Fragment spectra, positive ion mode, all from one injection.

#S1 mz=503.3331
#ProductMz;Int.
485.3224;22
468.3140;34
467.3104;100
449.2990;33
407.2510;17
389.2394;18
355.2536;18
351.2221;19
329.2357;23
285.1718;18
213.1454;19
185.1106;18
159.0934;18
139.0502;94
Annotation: Mass differences fit H2O to 485.3224, 2 H2O to 467.3104, 3 H2O to 449.2990. Small ions: 139.0502 C6H7N2O2+. It comes off at 4.5 min.

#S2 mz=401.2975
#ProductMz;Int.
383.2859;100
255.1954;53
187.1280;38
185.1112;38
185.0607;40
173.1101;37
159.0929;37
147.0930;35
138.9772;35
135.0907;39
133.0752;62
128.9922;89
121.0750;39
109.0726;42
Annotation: Mass differences fit H2O to 383.2859. Small ions: 133.0752 C8H9N2+. It comes off at 5.7 min.

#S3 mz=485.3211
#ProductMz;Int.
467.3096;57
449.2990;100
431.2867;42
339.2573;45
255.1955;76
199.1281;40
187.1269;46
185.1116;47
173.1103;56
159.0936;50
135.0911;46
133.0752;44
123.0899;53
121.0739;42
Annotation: Mass differences fit H2O to 467.3096, 2 H2O to 449.2990, 3 H2O to 431.2867. Small ions: 135.0911 C8H11N2+, 133.0752 C8H9N2+. It comes off at 5.6 min.

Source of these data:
Source: Clitocybe nebularis
Instrument: impact HD
Study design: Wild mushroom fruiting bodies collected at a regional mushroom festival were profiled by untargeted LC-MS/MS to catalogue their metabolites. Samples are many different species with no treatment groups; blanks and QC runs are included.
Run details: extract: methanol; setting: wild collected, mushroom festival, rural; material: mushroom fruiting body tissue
Title: Mount Pisgah Mushrooms 2019 Samples
Keywords: Mushrooms, Mount Pisgah
Repository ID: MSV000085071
